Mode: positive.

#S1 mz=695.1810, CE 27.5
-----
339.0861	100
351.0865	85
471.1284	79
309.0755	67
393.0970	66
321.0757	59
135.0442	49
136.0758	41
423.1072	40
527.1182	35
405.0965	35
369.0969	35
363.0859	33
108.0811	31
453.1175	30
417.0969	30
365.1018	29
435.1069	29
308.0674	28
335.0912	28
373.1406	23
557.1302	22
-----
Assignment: By mass alone: 136.0758 C8H10NO+, 108.0811 C7H10N+.

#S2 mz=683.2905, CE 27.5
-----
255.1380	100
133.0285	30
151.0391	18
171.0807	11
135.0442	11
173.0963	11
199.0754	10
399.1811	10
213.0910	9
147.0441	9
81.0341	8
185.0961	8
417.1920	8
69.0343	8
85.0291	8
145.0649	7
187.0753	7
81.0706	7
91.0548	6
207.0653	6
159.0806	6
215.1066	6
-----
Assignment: Ion formula probably C33H47O15+. (p = 0.78).

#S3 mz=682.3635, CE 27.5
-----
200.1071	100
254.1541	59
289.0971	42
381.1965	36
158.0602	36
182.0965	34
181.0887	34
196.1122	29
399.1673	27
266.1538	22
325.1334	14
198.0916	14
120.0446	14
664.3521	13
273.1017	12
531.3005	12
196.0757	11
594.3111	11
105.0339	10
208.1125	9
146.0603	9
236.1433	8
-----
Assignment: No confident match or formula.

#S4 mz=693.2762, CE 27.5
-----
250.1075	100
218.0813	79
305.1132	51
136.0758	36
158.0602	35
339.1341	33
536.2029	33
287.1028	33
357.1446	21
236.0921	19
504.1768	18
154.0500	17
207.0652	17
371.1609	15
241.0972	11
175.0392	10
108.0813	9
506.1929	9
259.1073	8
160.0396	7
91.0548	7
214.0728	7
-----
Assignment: By mass alone: 154.0500 C7H8NO3+, 136.0758 C8H10NO+, 108.0813 C7H10N+, 91.0548 C7H7+. Formula candidates: C35H41N4O11+ (score 0.14, explains 100%).

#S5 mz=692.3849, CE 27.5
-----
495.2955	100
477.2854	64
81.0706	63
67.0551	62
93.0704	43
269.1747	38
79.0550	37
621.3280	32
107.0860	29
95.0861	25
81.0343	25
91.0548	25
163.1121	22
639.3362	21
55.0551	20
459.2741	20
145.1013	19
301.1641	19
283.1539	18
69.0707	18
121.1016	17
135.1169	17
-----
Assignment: Peaks explained: 495.2955 C27H43O8+, 269.1747 C15H25O4+, 93.0704 C7H9+, 81.0706 C6H9+, 79.0550 C6H7+, 67.0551 C5H7+. Tentatively the lipid MGDG 24:4;O4 (C33H54O14, [M+NH4]+). (p = 0.50).

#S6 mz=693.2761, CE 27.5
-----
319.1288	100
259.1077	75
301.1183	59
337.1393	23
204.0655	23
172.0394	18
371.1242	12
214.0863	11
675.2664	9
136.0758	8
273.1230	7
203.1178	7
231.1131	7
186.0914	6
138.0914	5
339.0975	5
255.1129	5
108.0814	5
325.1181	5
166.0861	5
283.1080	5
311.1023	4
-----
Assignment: Peaks explained: 319.1288 C16H19N2O5+, 301.1183 C16H17N2O4+, 259.1077 C14H15N2O3+. Ion formula probably C35H41N4O11+. (p = 0.71).

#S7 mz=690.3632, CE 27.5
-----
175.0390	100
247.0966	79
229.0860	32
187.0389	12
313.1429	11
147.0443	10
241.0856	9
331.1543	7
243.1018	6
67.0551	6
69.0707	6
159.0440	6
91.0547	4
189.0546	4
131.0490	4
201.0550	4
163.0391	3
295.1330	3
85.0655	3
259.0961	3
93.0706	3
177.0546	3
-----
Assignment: Formula candidates: C40H52NO9+ (score 0.45, explains 90%).

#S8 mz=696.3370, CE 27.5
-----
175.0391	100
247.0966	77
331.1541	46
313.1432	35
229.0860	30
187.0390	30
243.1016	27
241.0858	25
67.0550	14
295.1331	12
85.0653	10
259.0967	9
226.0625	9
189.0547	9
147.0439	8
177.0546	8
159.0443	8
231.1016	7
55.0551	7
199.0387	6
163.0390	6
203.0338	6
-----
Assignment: By mass alone: 85.0653 C5H9O+. Formula candidates: C38H50NO11+ (score 0.32, explains 93%).

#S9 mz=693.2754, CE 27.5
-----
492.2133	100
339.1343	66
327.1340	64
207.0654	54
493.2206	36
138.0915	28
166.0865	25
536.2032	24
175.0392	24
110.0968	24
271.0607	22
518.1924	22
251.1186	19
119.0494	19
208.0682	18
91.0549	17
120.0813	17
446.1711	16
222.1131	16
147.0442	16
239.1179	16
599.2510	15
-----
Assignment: By mass alone: 166.0865 C9H12NO2+, 138.0915 C8H12NO+, 120.0813 C8H10N+, 110.0968 C7H12N+.

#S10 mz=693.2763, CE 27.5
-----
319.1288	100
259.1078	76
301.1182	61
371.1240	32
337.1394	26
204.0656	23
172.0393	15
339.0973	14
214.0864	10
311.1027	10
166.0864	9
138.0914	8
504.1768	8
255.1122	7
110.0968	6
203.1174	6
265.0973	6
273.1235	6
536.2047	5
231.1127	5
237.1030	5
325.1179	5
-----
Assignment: Fragment formulas: 371.1240 C19H19N2O6+, 337.1394 C16H21N2O6+, 319.1288 C16H19N2O5+, 301.1182 C16H17N2O4+, 259.1078 C14H15N2O3+, 204.0656 C11H10NO3+. Likely formula C35H40N4O11 ([M+H]+, ion C35H41N4O11+). (p = 0.76).

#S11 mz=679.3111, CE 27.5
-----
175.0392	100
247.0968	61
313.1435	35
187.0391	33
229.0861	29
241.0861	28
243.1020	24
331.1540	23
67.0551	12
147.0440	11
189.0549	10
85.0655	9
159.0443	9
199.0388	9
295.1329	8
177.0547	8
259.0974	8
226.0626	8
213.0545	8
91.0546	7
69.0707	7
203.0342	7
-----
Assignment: Formula candidates: C38H47O11+ (score 0.64, explains 92%). Top candidate: [M+H]+ of C38H46O11. Under C38H47O11+: fragments: 313.1435 C19H21O4+, 247.0968 C14H15O4+, 187.0391 C11H7O3+, 175.0392 C10H7O3+.

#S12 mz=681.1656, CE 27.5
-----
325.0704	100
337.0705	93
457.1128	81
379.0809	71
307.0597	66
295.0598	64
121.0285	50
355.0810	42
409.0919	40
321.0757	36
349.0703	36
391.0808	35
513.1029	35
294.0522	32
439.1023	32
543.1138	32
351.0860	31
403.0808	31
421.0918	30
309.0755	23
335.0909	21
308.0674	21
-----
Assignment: [M+H]+ of C30H32O18; a weak lead is O=C(O)CC(=O)OC1C(CO)OC(c2c(O)c(C3OC(CO)C(O)C(O)C3O)c3oc(-c4ccc(O)cc4)cc(=O)c3c2O)C(O)C1O or something close to it. (p = 0.51).
Candidates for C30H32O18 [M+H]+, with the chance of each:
  O=C(O)CC(=O)OCC1OC(c2c(O)c(C3OC(CO)C(O)C(O)C3O)c3oc(-c4ccc(O)cc4)cc(=O)c3c2O)C(O)C(O)C1O (in silico), p=5%
  O=C(O)CC(=O)OCC1OC(c2c(O)c(C3OC(CO)C(O)C(O)C3O)c(O)c3c(=O)cc(-c4ccc(O)cc4)oc23)C(O)C(O)C1O (in silico), p=4%
  O=C(O)CC(=O)OC1C(CO)OC(c2c(O)c(C3OC(CO)C(O)C(O)C3O)c3oc(-c4ccc(O)cc4)cc(=O)c3c2O)C(O)C1O, p=3%
  none of these, p=88%

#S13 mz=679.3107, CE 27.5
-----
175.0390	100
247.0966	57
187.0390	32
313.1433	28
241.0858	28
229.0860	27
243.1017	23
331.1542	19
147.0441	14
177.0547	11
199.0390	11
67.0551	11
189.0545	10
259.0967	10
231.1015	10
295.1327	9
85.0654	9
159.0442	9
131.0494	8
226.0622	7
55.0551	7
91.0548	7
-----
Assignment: By mass alone: 91.0548 C7H7+. Formula candidates: C38H47O11+ (score 0.61, explains 93%). Top candidate: [M+H]+ of C38H46O11.

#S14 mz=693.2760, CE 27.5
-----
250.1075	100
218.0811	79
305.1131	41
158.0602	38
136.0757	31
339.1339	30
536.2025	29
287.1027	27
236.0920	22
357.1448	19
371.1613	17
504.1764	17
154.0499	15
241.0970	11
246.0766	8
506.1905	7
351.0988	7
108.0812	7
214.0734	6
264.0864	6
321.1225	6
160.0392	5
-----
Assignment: By mass alone: 154.0499 C7H8NO3+, 136.0757 C8H10NO+, 108.0812 C7H10N+.

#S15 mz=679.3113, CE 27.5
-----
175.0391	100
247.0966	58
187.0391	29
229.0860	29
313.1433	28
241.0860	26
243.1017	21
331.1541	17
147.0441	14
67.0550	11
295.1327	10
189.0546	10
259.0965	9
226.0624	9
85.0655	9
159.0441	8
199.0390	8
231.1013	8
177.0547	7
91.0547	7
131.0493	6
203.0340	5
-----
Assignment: Formula candidates: C38H47O11+ (score 0.62, explains 93%). Top candidate: [M+H]+ of C38H46O11. Under C38H47O11+: main product ions: 313.1433 C19H21O4+, 247.0966 C14H15O4+, 241.0860 C15H13O3+, 229.0860 C14H13O3+, 187.0391 C11H7O3+, 175.0391 C10H7O3+.

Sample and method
Source given for the study: Citrus trifoliata
Mass spectrometer: Q Exactive
Study: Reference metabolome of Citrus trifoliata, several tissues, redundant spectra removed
